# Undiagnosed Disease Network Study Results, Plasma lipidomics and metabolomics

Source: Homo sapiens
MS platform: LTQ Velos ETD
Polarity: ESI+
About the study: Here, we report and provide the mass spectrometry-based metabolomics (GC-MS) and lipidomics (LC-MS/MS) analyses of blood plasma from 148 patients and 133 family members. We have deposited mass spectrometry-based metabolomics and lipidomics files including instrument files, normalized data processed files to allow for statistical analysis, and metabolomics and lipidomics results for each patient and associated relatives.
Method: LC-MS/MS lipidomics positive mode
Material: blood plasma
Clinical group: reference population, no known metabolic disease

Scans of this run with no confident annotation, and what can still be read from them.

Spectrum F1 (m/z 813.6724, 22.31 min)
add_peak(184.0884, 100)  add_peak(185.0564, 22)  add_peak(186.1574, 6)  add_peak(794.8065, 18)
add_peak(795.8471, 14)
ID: Tentatively the lipid SM 42:3;O2 (C47H91N2O6P, [M+H]+). What was isolated is the M+2 isotope of that ion.

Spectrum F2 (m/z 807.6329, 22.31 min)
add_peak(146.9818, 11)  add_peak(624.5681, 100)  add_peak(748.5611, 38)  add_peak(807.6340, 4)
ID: Tentatively the lipid SM 40:2;O2 (C45H89N2O6P, [M+Na]+).
Annotated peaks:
  m/z 146.9818 C2H5NaO4P+
  m/z 748.5611 C42H80NNaO6P+ (loss of C3H9N)
  m/z 807.6340 precursor

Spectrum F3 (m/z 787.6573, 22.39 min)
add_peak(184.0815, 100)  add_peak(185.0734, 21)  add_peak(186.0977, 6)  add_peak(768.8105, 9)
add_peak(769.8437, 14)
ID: Best ion formula, uncertain: C45H90N2O6P+. What was isolated is the M+2 isotope of that ion.

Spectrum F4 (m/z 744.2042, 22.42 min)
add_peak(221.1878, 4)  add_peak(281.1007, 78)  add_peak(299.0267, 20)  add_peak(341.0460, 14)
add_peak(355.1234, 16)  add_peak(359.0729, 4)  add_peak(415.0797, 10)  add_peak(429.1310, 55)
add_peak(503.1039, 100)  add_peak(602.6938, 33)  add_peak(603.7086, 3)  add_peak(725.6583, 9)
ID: Likely siloxane background ion. A better scan would help confirm this.

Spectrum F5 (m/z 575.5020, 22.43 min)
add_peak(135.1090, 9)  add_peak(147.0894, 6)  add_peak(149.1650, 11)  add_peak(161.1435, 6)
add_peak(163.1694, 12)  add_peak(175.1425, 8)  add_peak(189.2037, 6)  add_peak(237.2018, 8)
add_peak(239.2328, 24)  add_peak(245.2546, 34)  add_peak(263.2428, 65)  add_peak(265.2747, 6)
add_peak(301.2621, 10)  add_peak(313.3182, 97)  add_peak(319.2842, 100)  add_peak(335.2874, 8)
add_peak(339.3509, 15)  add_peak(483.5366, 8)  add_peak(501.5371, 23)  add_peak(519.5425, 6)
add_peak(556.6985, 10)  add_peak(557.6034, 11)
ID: Best ion formula, uncertain: C37H67O4+.

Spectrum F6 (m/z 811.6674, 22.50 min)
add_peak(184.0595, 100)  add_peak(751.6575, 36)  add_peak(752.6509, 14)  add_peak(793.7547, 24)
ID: Best ion formula, uncertain: C47H92N2O6P+. A better scan would help confirm this.

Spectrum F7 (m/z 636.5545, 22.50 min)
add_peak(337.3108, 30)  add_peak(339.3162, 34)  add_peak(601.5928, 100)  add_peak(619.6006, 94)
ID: Likely inorganic or metal-containing ion.

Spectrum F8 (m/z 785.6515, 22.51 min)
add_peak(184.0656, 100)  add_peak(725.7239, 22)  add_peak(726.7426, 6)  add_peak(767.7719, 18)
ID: Best ion formula, uncertain: C45H90N2O6P+.

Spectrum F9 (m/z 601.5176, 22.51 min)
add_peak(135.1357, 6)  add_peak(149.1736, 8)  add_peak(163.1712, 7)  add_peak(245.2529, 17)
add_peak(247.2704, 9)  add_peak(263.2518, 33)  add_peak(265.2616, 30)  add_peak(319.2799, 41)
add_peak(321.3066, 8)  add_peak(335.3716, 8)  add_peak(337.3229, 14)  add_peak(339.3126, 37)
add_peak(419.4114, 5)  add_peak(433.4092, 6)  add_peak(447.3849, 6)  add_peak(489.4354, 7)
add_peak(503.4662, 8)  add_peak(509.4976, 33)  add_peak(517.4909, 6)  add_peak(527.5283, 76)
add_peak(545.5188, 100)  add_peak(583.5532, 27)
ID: Best ion formula, uncertain: C39H69O4+. A better scan would help confirm this. Much of the strong signal is not assigned to this ion.

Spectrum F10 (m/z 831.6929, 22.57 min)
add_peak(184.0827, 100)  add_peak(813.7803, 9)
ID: Best ion formula, uncertain: C47H96N2O7P+. A better scan would help confirm this.

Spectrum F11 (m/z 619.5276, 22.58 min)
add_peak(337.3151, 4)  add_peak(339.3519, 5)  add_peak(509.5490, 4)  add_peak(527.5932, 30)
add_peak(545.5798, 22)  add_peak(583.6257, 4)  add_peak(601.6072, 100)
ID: Likely inorganic or metal-containing ion.

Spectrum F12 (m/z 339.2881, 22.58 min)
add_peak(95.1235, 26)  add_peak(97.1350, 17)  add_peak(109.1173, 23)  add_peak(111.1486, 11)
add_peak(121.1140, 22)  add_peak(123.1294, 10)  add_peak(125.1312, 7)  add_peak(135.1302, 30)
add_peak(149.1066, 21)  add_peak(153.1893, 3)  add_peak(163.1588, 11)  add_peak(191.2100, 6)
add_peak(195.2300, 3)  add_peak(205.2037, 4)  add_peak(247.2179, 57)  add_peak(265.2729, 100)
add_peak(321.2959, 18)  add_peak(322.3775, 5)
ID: Best ion formula, uncertain: C21H39O3+. A better scan would help confirm this. Much of the strong signal is not assigned to this ion.

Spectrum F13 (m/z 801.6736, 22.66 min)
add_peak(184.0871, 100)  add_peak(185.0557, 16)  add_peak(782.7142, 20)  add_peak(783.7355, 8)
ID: Tentatively the lipid SM 41:2;O2 (C46H91N2O6P, [M+H]+). What was isolated is the M+2 isotope of that ion.

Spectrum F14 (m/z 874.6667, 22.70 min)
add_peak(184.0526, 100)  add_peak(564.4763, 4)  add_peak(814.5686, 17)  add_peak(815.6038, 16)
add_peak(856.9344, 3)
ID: C52H93NO7P+; most likely C52H92NO7P as [M+H]+. No structure assigned. A better scan would help confirm this.

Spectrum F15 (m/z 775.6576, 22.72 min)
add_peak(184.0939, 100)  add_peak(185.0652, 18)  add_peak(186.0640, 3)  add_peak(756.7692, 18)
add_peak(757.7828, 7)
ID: Best ion formula, uncertain: C44H90N2O6P+. What was isolated is the M+2 isotope of that ion.

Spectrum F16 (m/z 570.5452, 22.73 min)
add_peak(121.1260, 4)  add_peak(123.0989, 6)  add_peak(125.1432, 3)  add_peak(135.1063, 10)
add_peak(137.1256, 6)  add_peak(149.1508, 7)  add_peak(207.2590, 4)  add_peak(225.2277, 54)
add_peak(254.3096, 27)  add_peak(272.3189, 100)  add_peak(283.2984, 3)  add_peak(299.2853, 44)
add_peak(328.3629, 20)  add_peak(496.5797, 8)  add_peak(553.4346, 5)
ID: Best ion formula, uncertain: C35H72NO4+. A better scan would help confirm this.

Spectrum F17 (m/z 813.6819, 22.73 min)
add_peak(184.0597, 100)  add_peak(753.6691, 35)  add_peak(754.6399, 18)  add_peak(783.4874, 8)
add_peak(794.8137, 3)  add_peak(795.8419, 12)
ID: Best ion formula, uncertain: C47H94N2O6P+. A better scan would help confirm this.

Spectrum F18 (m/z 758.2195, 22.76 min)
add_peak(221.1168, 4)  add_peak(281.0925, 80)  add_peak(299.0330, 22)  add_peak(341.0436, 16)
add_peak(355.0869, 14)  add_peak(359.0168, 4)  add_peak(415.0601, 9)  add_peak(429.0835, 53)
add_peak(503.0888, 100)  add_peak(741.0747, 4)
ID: Likely siloxane background ion. A better scan would help confirm this.

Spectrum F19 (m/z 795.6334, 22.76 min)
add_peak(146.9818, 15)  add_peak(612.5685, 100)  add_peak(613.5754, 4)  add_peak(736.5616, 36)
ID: C44H89N2NaO6P+; most likely C44H89N2O6P as [M+Na]+. No structure assigned. Likely class: Sphingolipids.
Annotated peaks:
  m/z 146.9818 C2H5NaO4P+
  m/z 736.5616 C41H80NNaO6P+ (loss of C3H9N)

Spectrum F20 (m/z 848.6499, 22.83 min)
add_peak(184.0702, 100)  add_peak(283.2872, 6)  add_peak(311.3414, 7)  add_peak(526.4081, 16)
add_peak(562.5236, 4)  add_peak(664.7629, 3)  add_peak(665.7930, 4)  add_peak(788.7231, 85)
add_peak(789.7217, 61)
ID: Best ion formula, uncertain: C50H91NO7P+. Much of the strong signal is not assigned to this ion.

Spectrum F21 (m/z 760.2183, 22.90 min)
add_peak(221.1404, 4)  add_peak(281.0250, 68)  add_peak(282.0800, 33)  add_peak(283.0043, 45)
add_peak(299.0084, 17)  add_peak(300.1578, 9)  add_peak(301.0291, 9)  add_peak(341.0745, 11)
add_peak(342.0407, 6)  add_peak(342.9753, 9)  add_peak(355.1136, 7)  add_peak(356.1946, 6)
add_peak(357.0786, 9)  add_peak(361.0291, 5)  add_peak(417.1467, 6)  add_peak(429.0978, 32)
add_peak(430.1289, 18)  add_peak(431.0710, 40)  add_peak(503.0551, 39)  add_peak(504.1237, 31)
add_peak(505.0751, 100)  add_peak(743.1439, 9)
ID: Likely siloxane background ion. A better scan would help confirm this.

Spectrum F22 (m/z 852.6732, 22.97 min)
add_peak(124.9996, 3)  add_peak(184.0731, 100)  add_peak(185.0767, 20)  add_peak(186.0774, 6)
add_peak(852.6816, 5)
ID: Probably PC O-42:5, C50H92NO7P, as [M+H]+. What was isolated is the M+2 isotope of that ion.
